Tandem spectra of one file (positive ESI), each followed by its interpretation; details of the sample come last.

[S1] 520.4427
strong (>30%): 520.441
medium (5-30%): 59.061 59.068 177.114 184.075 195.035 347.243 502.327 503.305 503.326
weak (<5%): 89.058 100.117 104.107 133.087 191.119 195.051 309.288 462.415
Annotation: By mass alone: 104.107 C5H14NO+, 59.061 C2H7N2+. RT = 4.3 min

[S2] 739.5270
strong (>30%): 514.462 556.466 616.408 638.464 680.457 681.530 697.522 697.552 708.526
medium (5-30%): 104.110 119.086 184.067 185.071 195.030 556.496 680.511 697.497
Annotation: Losses from the precursor: C2H2O to 697.522, C3H9N to 680.457. By mass alone: 119.086 C9H11+. RT = 5.1 min

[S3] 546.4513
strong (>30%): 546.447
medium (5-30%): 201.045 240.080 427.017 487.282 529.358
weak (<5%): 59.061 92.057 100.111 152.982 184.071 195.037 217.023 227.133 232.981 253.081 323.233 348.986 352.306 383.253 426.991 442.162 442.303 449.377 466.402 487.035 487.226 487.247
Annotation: By mass alone: 100.111 C6H14N+, 59.061 C2H7N2+. RT = 3.2 min

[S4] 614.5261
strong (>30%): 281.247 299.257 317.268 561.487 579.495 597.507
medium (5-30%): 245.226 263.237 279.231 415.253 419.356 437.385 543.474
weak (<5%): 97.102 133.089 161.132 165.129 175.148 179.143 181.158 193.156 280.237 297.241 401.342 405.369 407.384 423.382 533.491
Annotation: Likely formula C36H68O6 ([M+NH4]+, ion C36H72NO6+). RT = 2.8 min.
Fragment ions: 597.507 = C36H69O6+ (loss of NH3) | 579.495 = C36H67O5+ (loss of H2O + NH3) | 561.487 = C36H65O4+ (loss of 2 H2O + NH3) | 423.382 = C27H51O3+ | 317.268 = C18H37O4+ | 299.257 = C18H35O3+ | 281.247 = C18H33O2+ | 279.231 = C18H31O2+ | 263.237 = C18H31O+ | 245.226 = C18H29+

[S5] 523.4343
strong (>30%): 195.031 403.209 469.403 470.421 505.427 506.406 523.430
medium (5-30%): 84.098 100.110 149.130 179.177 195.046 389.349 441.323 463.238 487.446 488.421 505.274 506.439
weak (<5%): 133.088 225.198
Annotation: Formula candidates: C31H56N4NaO+, score 0.09. Losses from the precursor: H2O to 505.427, 3 H2O to 469.403. RT = 3.0 min

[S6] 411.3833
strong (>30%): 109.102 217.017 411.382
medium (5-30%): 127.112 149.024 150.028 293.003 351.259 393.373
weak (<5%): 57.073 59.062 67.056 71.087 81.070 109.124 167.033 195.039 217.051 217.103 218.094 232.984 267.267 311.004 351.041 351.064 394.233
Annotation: Tentative composition C26H51O3+. RT = 4.7 min

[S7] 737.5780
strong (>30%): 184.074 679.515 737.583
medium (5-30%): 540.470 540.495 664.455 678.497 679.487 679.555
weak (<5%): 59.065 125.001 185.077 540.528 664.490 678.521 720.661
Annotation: Formula candidates: C39H82N2O8P+, score 0.09. RT = 5.4 min

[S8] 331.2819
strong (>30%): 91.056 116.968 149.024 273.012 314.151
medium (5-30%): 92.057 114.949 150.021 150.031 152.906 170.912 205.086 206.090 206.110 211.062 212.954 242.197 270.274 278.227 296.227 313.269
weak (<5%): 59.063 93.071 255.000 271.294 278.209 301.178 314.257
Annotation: Composition C19H39O4+; not identified further. Some main peaks are unassigned, so the spectrum may be mixed. RT = 2.8 min

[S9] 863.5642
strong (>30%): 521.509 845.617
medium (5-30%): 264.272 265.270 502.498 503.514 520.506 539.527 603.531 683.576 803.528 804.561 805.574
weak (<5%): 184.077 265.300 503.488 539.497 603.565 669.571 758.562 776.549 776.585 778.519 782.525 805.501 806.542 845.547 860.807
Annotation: Tentative composition C45H84O13P+. RT = 6.0 min

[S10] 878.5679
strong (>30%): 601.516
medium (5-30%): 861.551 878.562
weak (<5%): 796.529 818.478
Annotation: Probably PI 36:3, C45H81O13P, as [M+NH4]+. RT = 5.6 min.
Fragment ions: 861.551 = C45H82O13P+ (loss of NH3)

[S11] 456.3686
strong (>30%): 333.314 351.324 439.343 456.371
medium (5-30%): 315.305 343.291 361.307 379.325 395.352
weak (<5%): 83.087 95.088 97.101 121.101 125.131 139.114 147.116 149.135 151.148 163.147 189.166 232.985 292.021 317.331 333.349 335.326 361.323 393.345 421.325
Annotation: Tentative composition C26H50NO5+. This spectrum alone may not be enough to confirm it. RT = 4.1 min.
Fragment ions: 456.371 = C26H50NO5+ precursor | 439.343 = C26H47O5+ (loss of NH3) | 395.352 = C25H47O3+ (loss of CH3NO2) | 379.325 = C24H43O3+ (loss of C2H7NO2) | 333.314 = C23H41O+ | 315.305 = C23H39+

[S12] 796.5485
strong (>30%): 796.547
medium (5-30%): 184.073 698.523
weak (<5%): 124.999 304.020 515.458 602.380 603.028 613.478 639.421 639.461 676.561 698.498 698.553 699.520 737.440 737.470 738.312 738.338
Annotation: Tentative composition C44H79NO9P+. RT = 5.1 min.
Fragment ions: 796.547 = C44H79NO9P+ precursor | 639.461 = C33H68O9P+ | 602.380 = C31H57NO8P+ | 515.458 = C31H64O3P+ | 184.073 = C5H15NO4P+

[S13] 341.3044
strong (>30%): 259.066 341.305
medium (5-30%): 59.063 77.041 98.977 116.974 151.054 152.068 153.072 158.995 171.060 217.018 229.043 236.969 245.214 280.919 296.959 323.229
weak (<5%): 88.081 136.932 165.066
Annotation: Tentative composition C21H41O3+. This ion alone may not settle the call. RT = 3.8 min

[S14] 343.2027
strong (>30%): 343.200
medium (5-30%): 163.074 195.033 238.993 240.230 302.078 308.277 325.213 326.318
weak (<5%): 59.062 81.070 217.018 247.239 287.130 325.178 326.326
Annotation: By mass alone: 81.070 C6H9+, 59.062 C2H7N2+. RT = 2.6 min

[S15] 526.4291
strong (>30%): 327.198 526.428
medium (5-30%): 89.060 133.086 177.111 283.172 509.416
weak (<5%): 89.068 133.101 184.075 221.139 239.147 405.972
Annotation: Tentative composition C27H60NO8+. This spectrum alone may not be enough to confirm it. RT = 3.8 min

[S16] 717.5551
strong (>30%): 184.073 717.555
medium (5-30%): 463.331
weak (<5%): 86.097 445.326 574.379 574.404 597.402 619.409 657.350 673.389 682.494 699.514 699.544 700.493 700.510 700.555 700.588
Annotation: Likely formula C39H77N2O7P ([M+H]+, ion C39H78N2O7P+). This scan alone may not settle the call. RT = 4.4 min.
Fragment ions: 717.555 = C39H78N2O7P+ precursor | 699.544 = C39H76N2O6P+ (loss of H2O) | 463.331 = C23H48N2O5P+ | 184.073 = C5H15NO4P+

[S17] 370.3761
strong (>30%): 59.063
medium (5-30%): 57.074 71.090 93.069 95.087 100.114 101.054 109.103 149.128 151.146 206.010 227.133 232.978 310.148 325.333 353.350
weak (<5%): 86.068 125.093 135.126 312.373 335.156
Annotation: By mass alone: 149.128 C6H17N2O2+, 109.103 C8H13+, 95.087 C7H11+. RT = 4.1 min

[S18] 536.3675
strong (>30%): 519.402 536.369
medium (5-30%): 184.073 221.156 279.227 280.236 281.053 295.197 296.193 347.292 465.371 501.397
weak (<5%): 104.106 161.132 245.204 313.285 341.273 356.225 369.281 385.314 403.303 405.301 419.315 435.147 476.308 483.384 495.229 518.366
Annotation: Composition C27H55NO7P+; not identified further. This scan alone may not settle the call. RT = 2.3 min

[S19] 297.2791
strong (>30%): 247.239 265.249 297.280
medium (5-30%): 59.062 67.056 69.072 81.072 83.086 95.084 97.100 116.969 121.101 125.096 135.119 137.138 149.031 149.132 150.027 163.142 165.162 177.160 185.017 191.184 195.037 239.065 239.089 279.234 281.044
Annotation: Tentative composition C19H37O2+. Some main peaks are unassigned, so the spectrum may be mixed. RT = 2.6 min

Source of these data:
Sample origin: Homo sapiens
Time: baseline before first ECT
Method: QTOF positive mode
Material: blood plasma
Clinical group: treatment-resistant depression
Treatment: electroconvulsive therapy
Study: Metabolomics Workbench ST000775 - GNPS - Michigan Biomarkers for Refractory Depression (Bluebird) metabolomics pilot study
